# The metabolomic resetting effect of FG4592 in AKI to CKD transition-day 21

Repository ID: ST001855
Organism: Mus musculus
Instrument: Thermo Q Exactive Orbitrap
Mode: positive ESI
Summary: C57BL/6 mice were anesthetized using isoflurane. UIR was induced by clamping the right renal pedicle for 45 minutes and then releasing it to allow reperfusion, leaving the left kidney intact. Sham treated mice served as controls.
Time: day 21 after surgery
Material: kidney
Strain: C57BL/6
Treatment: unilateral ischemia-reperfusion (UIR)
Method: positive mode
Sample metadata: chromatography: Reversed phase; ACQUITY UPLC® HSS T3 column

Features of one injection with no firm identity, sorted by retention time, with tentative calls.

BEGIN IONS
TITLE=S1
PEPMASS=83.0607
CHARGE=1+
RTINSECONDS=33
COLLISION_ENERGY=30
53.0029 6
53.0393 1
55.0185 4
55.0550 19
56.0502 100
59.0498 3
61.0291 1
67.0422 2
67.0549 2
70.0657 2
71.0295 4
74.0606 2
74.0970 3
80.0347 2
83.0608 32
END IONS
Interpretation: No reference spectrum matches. No confident formula. Neutral losses: HCN to 56.0502. Fragments with one fitting formula: 56.0502 C3H6N+.

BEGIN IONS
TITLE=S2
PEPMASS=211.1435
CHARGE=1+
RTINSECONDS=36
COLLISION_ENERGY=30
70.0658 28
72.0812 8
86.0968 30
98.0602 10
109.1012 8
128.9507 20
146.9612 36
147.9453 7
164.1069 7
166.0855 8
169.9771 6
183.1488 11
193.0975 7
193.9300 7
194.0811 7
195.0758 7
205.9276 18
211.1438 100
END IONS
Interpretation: Best ion formula, uncertain: C11H19N2O2+. The spectrum may be mixed.

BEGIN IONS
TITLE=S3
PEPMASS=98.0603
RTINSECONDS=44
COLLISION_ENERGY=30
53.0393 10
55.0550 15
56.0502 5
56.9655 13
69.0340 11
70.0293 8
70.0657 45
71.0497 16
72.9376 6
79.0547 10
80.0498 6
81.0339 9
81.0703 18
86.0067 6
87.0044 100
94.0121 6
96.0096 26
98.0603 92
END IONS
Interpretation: Ion formula C5H8NO+; adduct and structure open. May be an in-source fragment. The spectrum may be mixed.

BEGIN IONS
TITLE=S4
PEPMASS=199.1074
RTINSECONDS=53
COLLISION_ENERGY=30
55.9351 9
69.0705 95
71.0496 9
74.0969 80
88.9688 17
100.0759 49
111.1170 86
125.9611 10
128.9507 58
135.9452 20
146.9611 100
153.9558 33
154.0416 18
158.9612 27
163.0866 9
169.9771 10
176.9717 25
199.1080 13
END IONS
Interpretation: Ion formula C9H15N2O3+; adduct and structure open. (p = 0.90) The spectrum may be mixed.
Peak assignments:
- m/z 69.0705 C5H9+
- m/z 71.0496 C4H7O+
- m/z 74.0969 C4H12N+
- m/z 100.0759 C5H10NO+
- m/z 111.1170 C8H15+
- m/z 163.0866 C9H11N2O+
- m/z 199.1080 C9H15N2O3+ (precursor)

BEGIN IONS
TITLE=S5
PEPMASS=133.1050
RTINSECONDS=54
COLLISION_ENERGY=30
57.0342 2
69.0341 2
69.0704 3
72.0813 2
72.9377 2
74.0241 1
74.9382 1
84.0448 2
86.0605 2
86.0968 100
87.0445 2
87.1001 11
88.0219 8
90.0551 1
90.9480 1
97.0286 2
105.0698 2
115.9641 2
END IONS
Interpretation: Likely formula C6H13NO2 ([M+H]+, ion C6H14NO2+). Likely class: Carboxylic acids and derivatives. What was isolated is the M+1 isotope of that ion. (p = 0.93) The spectrum may be mixed.

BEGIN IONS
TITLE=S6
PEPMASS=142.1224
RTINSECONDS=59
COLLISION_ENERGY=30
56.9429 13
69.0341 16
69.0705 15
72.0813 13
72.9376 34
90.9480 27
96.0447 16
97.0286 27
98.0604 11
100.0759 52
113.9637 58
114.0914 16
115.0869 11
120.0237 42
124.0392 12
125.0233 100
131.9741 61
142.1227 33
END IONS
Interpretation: Best ion formula, uncertain: C8H16NO+. The call may need more than this one scan. Much of the strong signal is not assigned to this ion. The spectrum may be mixed.

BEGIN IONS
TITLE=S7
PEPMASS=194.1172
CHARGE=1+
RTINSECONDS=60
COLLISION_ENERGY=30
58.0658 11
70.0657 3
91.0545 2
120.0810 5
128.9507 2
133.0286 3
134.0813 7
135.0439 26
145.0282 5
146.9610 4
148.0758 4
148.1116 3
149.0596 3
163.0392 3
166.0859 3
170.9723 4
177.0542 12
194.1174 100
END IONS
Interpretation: Best ion formula, uncertain: C11H16NO2+. (p = 0.89).
Candidates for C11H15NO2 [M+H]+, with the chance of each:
- 1,3-Benzodioxolylbutanamine, CCC(N)Cc1ccc2c(c1)OCO2, p=14%
- other, p=86%
Peak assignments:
- m/z 58.0658 C3H8N+
- m/z 70.0657 C4H8N+
- m/z 91.0545 C7H7+
- m/z 120.0810 C8H10N+
- m/z 135.0439 C8H7O2+
- m/z 148.0758 C9H10NO+
- m/z 148.1116 C10H14N+
- m/z 149.0596 C9H9O2+
- m/z 166.0859 C9H12NO2+
- m/z 194.1174 C11H16NO2+ (precursor)

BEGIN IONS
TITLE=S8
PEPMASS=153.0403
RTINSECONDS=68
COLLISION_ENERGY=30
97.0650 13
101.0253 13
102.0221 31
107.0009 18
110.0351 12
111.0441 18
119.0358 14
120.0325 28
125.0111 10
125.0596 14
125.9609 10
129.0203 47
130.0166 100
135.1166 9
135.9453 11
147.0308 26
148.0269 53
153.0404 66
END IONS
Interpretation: Best ion formula, uncertain: C5H5N4O2+. The call may need more than this one scan. Much of the strong signal is not assigned to this ion. The spectrum may be mixed.

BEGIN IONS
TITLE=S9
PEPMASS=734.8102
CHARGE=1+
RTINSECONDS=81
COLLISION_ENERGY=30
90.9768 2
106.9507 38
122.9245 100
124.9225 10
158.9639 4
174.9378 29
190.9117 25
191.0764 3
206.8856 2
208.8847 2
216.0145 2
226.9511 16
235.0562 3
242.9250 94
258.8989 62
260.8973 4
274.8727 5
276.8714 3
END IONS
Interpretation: Reads as salt cluster ion (C10O10F15Na4K2+). (p = 0.88)

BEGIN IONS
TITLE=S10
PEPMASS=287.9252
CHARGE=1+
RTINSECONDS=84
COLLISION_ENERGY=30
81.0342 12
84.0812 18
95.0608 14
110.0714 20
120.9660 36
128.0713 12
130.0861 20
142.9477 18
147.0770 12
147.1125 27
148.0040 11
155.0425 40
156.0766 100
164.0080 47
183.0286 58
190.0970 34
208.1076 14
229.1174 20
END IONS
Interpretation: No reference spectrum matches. No confident formula. Fragments with one fitting formula: 84.0812 C5H10N+, 81.0342 C5H5O+.

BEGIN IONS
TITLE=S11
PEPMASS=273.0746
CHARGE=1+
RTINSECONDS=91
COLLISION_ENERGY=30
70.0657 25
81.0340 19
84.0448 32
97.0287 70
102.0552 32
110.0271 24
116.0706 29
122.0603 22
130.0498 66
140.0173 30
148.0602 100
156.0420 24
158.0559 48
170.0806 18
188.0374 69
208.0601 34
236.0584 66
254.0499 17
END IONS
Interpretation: Best ion formula, uncertain: C7H17N2O7S+. Another ion of the same compound would help confirm this. (p = 0.67).
Peak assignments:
- m/z 70.0657 C4H8N+
- m/z 81.0340 C5H5O+
- m/z 84.0448 C4H6NO+
- m/z 97.0287 C5H5O2+
- m/z 102.0552 C4H8NO2+
- m/z 110.0271 C2H8NO2S+
- m/z 116.0706 C5H10NO2+
- m/z 122.0603 C7H8NO+
- m/z 130.0498 C5H8NO3+
- m/z 140.0173 C6H6NOS+
- m/z 148.0602 C5H10NO4+

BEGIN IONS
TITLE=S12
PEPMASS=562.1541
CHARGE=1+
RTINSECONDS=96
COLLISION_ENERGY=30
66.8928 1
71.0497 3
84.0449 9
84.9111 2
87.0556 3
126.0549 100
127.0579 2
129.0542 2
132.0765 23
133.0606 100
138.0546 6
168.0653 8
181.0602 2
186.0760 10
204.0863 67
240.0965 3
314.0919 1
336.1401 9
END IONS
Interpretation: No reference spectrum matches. No confident formula. Fragments with one fitting formula: 126.0549 C6H8NO2+, 84.0449 C4H6NO+.

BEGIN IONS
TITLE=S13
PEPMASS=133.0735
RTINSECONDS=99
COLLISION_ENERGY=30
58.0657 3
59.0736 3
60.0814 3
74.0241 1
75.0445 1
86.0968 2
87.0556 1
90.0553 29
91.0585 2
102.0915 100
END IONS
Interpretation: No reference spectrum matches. No confident formula. Fragments with one fitting formula: 90.0553 C3H8NO2+. The spectrum may be mixed.

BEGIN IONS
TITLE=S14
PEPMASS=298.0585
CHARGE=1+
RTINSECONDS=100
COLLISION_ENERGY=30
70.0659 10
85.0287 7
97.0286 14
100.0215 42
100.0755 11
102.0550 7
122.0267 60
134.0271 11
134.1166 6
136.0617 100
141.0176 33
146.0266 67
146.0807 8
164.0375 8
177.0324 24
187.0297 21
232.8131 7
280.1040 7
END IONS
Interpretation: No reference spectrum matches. No confident formula. Neutral losses: C6H8O6 to 122.0267. Fragments with one fitting formula: 136.0617 C5H6N5+, 102.0550 C4H8NO2+, 100.0755 C5H10NO+, 97.0286 C5H5O2+, 85.0287 C4H5O2+.

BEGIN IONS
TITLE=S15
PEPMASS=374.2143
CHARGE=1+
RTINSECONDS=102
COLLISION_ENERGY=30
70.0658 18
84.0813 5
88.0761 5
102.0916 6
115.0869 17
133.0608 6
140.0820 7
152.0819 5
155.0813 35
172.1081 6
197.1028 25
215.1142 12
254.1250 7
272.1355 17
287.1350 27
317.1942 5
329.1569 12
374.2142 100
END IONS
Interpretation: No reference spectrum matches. Formula candidates: C14H28N7O5+, score 0.08. Neutral losses: C2H7N to 329.1569. Fragments with one fitting formula: 172.1081 C7H14N3O2+, 152.0819 C7H10N3O+, 140.0820 C6H10N3O+, 115.0869 C5H11N2O+, 102.0916 C5H12NO+, 88.0761 C4H10NO+, 84.0813 C5H10N+, 70.0658 C4H8N+.

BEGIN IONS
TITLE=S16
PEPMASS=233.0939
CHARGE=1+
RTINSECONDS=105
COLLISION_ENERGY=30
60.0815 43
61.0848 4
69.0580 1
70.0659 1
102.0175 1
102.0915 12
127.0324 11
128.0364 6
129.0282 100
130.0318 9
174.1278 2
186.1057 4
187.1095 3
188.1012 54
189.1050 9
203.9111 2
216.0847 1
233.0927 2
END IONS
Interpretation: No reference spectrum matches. No confident formula. Fragments with one fitting formula: 102.0915 C5H12NO+.

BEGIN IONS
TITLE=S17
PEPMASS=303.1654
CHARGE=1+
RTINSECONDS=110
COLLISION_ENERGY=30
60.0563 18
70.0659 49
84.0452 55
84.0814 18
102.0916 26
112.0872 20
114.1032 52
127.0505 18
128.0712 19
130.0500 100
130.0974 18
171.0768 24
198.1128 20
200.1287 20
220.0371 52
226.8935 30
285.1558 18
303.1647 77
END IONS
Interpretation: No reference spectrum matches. No confident formula. Neutral losses: H2O to 285.1558. Fragments with one fitting formula: 171.0768 C7H11N2O3+, 130.0974 C5H12N3O+, 130.0500 C5H8NO3+, 128.0712 C6H10NO2+, 127.0505 C5H7N2O2+, 112.0872 C5H10N3+, 102.0916 C5H12NO+, 84.0814 C5H10N+.

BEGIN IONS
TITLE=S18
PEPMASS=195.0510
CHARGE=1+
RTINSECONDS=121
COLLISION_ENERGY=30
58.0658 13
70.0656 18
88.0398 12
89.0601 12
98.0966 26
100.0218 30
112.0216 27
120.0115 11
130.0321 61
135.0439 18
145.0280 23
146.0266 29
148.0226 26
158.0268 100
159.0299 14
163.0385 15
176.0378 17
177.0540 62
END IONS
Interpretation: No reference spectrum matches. No confident formula. Fragments with one fitting formula: 89.0601 C4H9O2+, 88.0398 C3H6NO2+. The spectrum may be mixed.

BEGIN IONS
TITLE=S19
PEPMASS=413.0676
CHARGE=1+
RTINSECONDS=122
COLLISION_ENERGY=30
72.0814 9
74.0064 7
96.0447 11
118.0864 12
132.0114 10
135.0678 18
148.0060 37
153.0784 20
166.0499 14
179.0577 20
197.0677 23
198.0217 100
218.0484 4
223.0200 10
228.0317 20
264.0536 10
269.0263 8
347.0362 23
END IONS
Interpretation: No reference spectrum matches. Formula candidates: C16H18ClN4O5S+, score 0.09. Fragments with one fitting formula: 118.0864 C5H12NO2+, 96.0447 C5H6NO+, 72.0814 C4H10N+.

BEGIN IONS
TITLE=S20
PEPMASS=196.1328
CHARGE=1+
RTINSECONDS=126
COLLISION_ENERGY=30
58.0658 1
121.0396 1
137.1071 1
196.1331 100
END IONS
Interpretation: Best ion formula, uncertain: C11H18NO2+.

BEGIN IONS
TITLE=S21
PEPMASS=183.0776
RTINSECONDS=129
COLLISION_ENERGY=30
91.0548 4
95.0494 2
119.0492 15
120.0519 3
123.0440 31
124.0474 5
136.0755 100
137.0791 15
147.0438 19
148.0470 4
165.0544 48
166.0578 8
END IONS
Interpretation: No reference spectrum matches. No confident formula. Fragments with one fitting formula: 136.0755 C8H10NO+, 123.0440 C7H7O2+. The spectrum may be mixed.

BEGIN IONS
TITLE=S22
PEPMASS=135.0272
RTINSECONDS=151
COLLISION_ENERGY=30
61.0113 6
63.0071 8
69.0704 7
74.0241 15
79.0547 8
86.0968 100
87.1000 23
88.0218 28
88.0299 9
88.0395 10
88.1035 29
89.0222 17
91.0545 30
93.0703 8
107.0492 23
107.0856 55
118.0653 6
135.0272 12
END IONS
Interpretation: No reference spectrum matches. No confident formula. The spectrum may be mixed.

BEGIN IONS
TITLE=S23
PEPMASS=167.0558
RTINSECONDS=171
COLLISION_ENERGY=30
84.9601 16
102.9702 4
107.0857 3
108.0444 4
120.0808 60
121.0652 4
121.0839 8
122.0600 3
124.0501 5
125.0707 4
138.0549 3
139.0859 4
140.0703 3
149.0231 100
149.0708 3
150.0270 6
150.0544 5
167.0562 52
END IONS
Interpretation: Likely formula C6H6N4O2 ([M+H]+, ion C6H7N4O2+). (p = 0.75) The spectrum may be mixed.
Candidates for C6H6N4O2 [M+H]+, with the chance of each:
- 9-Methylxanthine, Cn1cnc2c(=O)[nH]c(=O)[nH]c21, p=5%
- 3-Methylxanthine, Cn1c(=O)[nH]c(=O)c2[nH]cnc21, p=5%
- 7-methylxanthine, Cn1cnc2nc(O)nc(O)c21, p=4%
- other, p=86%
Peak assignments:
- m/z 124.0501 C5H6N3O+
- m/z 167.0562 C6H7N4O2+ (precursor)

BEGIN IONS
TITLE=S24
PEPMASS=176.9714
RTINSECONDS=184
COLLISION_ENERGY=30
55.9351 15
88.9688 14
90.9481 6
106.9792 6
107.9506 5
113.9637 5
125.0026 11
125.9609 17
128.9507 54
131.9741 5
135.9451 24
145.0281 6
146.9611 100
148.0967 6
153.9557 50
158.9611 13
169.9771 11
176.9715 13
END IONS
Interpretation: Likely inorganic or metal-containing ion. (p = 0.80)

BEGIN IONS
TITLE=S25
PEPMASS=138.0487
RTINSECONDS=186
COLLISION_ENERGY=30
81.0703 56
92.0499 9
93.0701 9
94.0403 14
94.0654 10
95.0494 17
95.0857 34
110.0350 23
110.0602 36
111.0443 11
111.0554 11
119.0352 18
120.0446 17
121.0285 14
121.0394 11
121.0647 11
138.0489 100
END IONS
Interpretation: Best ion formula, uncertain: C5H5N4O+. What was isolated is the M+1 isotope of that ion. The spectrum may be mixed.
